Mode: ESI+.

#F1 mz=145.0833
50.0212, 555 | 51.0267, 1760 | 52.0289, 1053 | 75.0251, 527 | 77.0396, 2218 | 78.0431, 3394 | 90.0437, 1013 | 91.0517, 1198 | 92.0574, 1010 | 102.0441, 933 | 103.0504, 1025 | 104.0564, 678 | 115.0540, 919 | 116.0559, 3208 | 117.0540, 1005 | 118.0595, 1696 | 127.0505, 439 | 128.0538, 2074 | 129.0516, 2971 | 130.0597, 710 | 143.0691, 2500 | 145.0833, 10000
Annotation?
Ion formula probably C10H10N+. What was isolated is the M+1 isotope of that ion. Observed at 420 s.

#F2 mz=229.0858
70.0689, 778 | 84.0916, 426 | 118.9235, 760 | 125.0726, 520 | 127.0549, 1047 "C10H7+ loss of C4H6O3" | 128.0533, 1052 | 129.0558, 2178 "C6H9O3+ loss of C8H4" | 130.0693, 662 | 152.0547, 788 | 153.0534, 431 | 154.0626, 3101 "C8H10O3+•" | 155.0555, 434 | 155.0684, 1230 | 156.0740, 3186 | 181.0735, 4207 | 182.0742, 1333 | 182.0916, 470 | 183.0804, 10000 "C13H11O+ loss of CH2O2" | 201.1024, 494 | 209.0721, 1511 | 211.0686, 1266 | 211.0837, 506
Annotation?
C14H13O3+; most likely C14H12O3 as [M+H]+. No structure assigned. Observed at 422 s.

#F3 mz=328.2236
70.0679, 10000 | 72.0835, 1650 | 169.1350, 1438 "C9H17N2O+ loss of C7H13NO3" | 183.1501, 646 "C10H19N2O+ loss of C6H11NO3" | 197.1302, 1405 "C10H17N2O2+ loss of C6H13NO2" | 229.1552, 9922 "C11H21N2O3+ loss of C5H9NO" | 328.2249, 2014 "precursor"
What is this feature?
Composition C16H30N3O4+; not identified further. Observed at 417 s.

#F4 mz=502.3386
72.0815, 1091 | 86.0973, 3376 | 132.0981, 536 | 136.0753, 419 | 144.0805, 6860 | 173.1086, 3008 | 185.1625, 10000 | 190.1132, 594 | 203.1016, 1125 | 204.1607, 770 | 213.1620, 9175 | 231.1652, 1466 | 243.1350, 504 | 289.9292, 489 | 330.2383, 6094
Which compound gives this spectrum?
By mass alone: 86.0973 C5H12N+, 72.0815 C4H10N+. Commonly read as 86.0973 (leucine or isoleucine immonium), though other structures fit. Observed at 416 s.

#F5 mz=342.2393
69.0728, 542 | 70.0673, 1924 | 86.0975, 10000 "C5H12N+" | 116.0725, 3931 | 199.1816, 7974 "C11H23N2O+ loss of C6H9NO3" | 227.1722, 2020 | 227.9767, 448
What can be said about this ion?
C17H32N3O4+; most likely C17H31N3O4 as [M+H]+. No structure assigned. This scan alone may not settle the call. Observed at 414 s.

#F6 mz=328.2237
70.0673, 10000 | 72.0827, 1534 | 86.0986, 452 | 169.1341, 1254 "C9H17N2O+ loss of C7H13NO3" | 183.1507, 574 "C10H19N2O+ loss of C6H11NO3" | 197.1292, 1061 "C10H17N2O2+ loss of C6H13NO2" | 229.1545, 9717 "C11H21N2O3+ loss of C5H9NO" | 328.2241, 1829 "precursor"
What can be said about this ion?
Composition C16H30N3O4+; not identified further. Observed at 413 s.

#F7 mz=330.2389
55.0574, 1125 | 69.0711, 800 "C5H9+" | 70.0666, 728 | 72.0828, 6562 | 86.0974, 10000 "C5H12N+" | 185.1644, 9512 "C10H21N2O+ loss of C6H11NO3" | 198.0458, 426 | 213.1598, 2479 "C11H21N2O2+ loss of C5H11NO2" | 230.1634, 585 | 231.1673, 2812
Best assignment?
C16H32N3O4+; most likely C16H31N3O4 as [M+H]+. No structure assigned. Observed at 416 s.
Candidates for C16H31N3O4 [M+H]+, with the chance of each: Leu-Val-Val, CC(C)CC(N)C(=O)NC(C(=O)NC(C(=O)O)C(C)C)C(C)C, p=11%; Ile-Val-Val, CCC(C)C(N)C(=O)NC(C(=O)NC(C(=O)O)C(C)C)C(C)C, p=5%; Val-Ile-Val, CCC(C)C(NC(=O)C(N)C(C)C)C(=O)NC(C(=O)O)C(C)C, p=5%; Val-Leu-Val, CC(C)CC(NC(=O)C(N)C(C)C)C(=O)NC(C(=O)O)C(C)C, p=3%; other, p=76%

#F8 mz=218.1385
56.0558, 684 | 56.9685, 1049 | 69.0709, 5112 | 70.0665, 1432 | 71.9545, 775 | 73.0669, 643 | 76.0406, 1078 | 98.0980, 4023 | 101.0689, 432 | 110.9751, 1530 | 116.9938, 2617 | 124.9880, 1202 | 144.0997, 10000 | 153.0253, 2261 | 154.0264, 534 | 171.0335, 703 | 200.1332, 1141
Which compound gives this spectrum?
Composition C10H20NO4+; not identified further. Some main peaks are unassigned, so the spectrum may be mixed. Observed at 419 s.

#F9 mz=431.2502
86.0976, 8691 "C5H12N+" | 143.1144, 3008 | 144.0776, 4595 "C5H10N3O2+" | 145.0869, 879 "C7H13O3+" | 148.0583, 2744 | 158.1179, 667 "C8H16NO2+" | 171.1045, 868 | 171.1198, 868 | 173.0957, 698 "C12H13O+" | 173.1092, 3479 | 178.0849, 708 | 185.1564, 722 | 213.1590, 1356 "C11H21N2O2+" | 226.1118, 798 | 239.1699, 1437 | 261.1441, 10000 "C11H21N2O5+ loss of C8H14N2O2" | 284.1931, 895 | 284.2050, 1449 | 299.0452, 688 | 314.1118, 941 | 385.0745, 1041 | 431.2443, 1647
Annotation?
C19H35N4O7+; most likely C19H34N4O7 as [M+H]+. No structure assigned. This scan alone may not settle the call. Observed at 424 s.
Candidates for C19H34N4O7 [M+H]+, with the chance of each: CCC(C)C(NC(=O)CN)C(=O)NC(C(=O)NC(CCC(=O)O)C(=O)O)C(C)CC (in silico), p=7%; CCC(C)C(NC(=O)CN)C(=O)NC(CC(C)C)C(=O)NC(CCC(=O)O)C(=O)O (in silico), p=4%; CC(C)CC(N)C(=O)NCC(=O)NC(CC(C)C)C(=O)NC(CCC(=O)O)C(=O)O, p=4%; other, p=85%

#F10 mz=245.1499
70.0639, 462 | 70.0704, 462 | 72.9346, 471 | 84.0443, 506 "C4H6NO+ loss of C7H15NO3" | 86.0624, 4260 | 86.0978, 10000 "C5H12N+ loss of C6H9NO4" | 89.9377, 524 | 103.0558, 561 | 114.0557, 1376 "C5H8NO2+ loss of C6H13NO2" | 128.0470, 625 | 132.1008, 2744 | 144.0795, 884 | 154.0633, 914 | 156.0808, 460 "C11H10N+ loss of H11NO4"
Best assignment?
C11H21N2O4+; most likely C11H20N2O4 as [M+H]+. No structure assigned. This scan alone may not settle the call. Observed at 421 s.
Candidates for C11H20N2O4 [M+H]+, with the chance of each: hydroxyprolyl-l-leucine, CC(C)CC(NC(=O)C1CC(O)CN1)C(=O)O, p=15%; Hydroxyprolyl-Isoleucine, CCC(C)C(NC(=O)C1CC(O)CN1)C(=O)O, p=10%; CC(C)CC(N)C(=O)N1CC(O)CC1C(=O)O, p=4%; other, p=71%

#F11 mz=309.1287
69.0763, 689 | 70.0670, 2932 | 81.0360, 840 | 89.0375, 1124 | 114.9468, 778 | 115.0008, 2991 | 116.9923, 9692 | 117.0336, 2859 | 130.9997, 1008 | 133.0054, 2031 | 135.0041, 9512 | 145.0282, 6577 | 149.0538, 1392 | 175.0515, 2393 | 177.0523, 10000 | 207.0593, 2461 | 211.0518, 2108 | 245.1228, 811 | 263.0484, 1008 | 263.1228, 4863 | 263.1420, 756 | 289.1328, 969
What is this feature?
Neutral losses: CH2O2 to 263.1228. Observed at 415 s.

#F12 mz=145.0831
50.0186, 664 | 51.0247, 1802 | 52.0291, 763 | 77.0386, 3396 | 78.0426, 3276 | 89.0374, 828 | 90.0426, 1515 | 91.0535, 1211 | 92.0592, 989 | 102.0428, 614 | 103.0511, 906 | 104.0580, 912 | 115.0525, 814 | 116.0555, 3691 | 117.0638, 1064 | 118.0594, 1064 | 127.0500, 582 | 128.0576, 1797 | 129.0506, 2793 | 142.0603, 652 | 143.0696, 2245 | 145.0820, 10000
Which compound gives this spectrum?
Neutral losses: NH3 to 128.0576. Observed at 421 s.

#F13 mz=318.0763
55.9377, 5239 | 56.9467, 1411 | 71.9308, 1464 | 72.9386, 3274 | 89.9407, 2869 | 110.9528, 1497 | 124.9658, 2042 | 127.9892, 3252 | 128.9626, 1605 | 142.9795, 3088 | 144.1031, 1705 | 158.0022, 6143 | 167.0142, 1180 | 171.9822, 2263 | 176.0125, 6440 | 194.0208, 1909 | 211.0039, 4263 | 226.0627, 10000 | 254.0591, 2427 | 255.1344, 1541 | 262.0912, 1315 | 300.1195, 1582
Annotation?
By mass alone: 144.1031 C7H14NO2+. Observed at 415 s.

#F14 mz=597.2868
70.0668, 865 | 130.0511, 469 "C5H8NO3+" | 147.0753, 1252 | 213.1236, 846 "C10H17N2O3+" | 226.1166, 486 | 227.0992, 485 "C5H15N4O6+" | 244.1286, 10000
Best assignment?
C26H41N6O10+; most likely C26H40N6O10 as [M+H]+. No structure assigned. This scan alone may not settle the call. Observed at 422 s.

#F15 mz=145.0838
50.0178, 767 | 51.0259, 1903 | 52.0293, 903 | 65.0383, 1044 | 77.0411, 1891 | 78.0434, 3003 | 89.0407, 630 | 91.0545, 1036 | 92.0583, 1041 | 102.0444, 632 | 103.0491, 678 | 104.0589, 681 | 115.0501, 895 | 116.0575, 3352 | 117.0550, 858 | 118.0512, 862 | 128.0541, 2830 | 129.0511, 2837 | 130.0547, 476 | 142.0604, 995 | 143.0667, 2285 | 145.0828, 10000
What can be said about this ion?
Composition C10H10N+; not identified further. What was isolated is the M+1 isotope of that ion. Observed at 416 s.

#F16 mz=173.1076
51.0269, 726 | 77.0397, 3088 "C6H5+ loss of C5H8N2" | 89.0392, 579 "C7H5+ loss of C4H8N2" | 90.0471, 432 | 91.0547, 1403 "C7H7+ loss of C4H6N2" | 101.0385, 435 "C8H5+ loss of C3H8N2" | 102.0455, 537 | 103.0539, 1342 "C8H7+ loss of C3H6N2" | 115.0543, 3584 "C9H7+ loss of C2H6N2" | 116.0600, 842 | 117.0632, 2554 | 126.0464, 497 | 127.0535, 2966 "C10H7+ loss of CH6N2" | 128.0492, 3792 "C9H6N+ loss of C2H7N" | 129.0567, 676 | 142.0644, 1766 "C10H8N+ loss of CH5N" | 143.0723, 9033 "C10H9N+•" | 144.0793, 10000
What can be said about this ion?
Composition C11H13N2+; not identified further. Class: Indoles and derivatives. Observed at 418 s.

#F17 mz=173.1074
51.0267, 609 | 77.0398, 3113 "C6H5+ loss of C5H8N2" | 89.0399, 596 "C7H5+ loss of C4H8N2" | 91.0546, 1277 "C7H7+ loss of C4H6N2" | 101.0381, 405 "C8H5+ loss of C3H8N2" | 103.0543, 1106 "C8H7+ loss of C3H6N2" | 115.0540, 3401 "C9H7+ loss of C2H6N2" | 116.0619, 429 | 117.0616, 2505 | 127.0535, 2455 "C10H7+ loss of CH6N2" | 128.0493, 3665 "C9H6N+ loss of C2H7N" | 129.0562, 626 | 142.0655, 1597 "C10H8N+ loss of CH5N" | 143.0725, 8242 "C10H9N+•" | 144.0795, 10000
Annotation?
Composition C11H13N2+; not identified further. Observed at 424 s.

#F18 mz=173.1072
51.0268, 682 | 77.0405, 2961 | 89.0396, 563 "C7H5+ loss of C4H8N2" | 90.0483, 414 | 91.0553, 1465 "C7H7+ loss of C4H6N2" | 102.0469, 572 | 103.0547, 1285 "C8H7+ loss of C3H6N2" | 115.0545, 3359 "C9H7+ loss of C2H6N2" | 116.0606, 801 | 117.0632, 2571 | 127.0543, 2817 "C10H7+ loss of CH6N2" | 128.0499, 3669 "C9H6N+ loss of C2H7N" | 129.0583, 626 | 142.0648, 1635 "C10H8N+ loss of CH5N" | 143.0730, 8276 "C10H9N+•" | 144.0798, 10000
Best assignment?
Composition C11H13N2+; not identified further. Observed at 422 s.

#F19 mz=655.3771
70.0667, 526 | 86.0983, 1129 | 130.0511, 537 "C5H8NO3+" | 143.1180, 769 "C7H15N2O+" | 147.0768, 1349 "C5H11N2O3+" | 171.1092, 842 | 226.1136, 435 | 242.1514, 1571 "C11H20N3O3+" | 244.1282, 9863 | 284.1951, 1438 "C9H26N5O5+" | 301.2250, 548 "C14H29N4O3+" | 328.2267, 1804 | 354.1805, 1505 | 355.1637, 744 | 372.1866, 1396 | 384.2662, 619 "C23H34N3O2+" | 412.2582, 2002 | 485.2773, 580 | 523.0762, 482 | 655.3787, 10000 "precursor"
Best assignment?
C29H51N8O9+; most likely C29H50N8O9 as [M+H]+. No structure assigned. This scan alone may not settle the call. Observed at 414 s.

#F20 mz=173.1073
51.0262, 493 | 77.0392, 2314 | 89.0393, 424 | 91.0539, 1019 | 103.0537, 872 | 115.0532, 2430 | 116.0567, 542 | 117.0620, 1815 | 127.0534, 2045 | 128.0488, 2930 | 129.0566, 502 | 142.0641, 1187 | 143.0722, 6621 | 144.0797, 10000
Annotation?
Composition C11H13N2+; not identified further. Observed at 417 s.

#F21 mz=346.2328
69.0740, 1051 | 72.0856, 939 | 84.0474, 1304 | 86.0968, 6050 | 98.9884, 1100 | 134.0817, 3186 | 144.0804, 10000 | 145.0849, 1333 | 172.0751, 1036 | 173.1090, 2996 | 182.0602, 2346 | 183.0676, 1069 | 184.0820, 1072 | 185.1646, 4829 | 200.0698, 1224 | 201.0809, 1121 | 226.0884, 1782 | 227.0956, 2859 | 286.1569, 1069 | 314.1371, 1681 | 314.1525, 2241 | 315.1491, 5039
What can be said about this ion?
By mass alone: 134.0817 C5H12NO3+, 86.0968 C5H12N+. Commonly read as 86.0968 (leucine or isoleucine immonium), though other structures fit. Observed at 423 s.

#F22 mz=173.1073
51.0266, 671 | 77.0399, 2976 "C6H5+ loss of C5H8N2" | 89.0389, 536 "C7H5+ loss of C4H8N2" | 91.0542, 1281 "C7H7+ loss of C4H6N2" | 103.0541, 1115 "C8H7+ loss of C3H6N2" | 115.0539, 3342 "C9H7+ loss of C2H6N2" | 116.0608, 711 | 117.0616, 2385 | 127.0543, 2495 "C10H7+ loss of CH6N2" | 128.0493, 3652 "C9H6N+ loss of C2H7N" | 129.0564, 651 | 142.0644, 1501 "C10H8N+ loss of CH5N" | 143.0723, 8779 "C10H9N+•" | 144.0791, 10000
Annotation?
Composition C11H13N2+; not identified further. Observed at 423 s.

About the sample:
Source given for the study: vinegar
Instrument: Agilent 5977B,  TripleTOF5600
This injection: material: commercial vinegar
Project: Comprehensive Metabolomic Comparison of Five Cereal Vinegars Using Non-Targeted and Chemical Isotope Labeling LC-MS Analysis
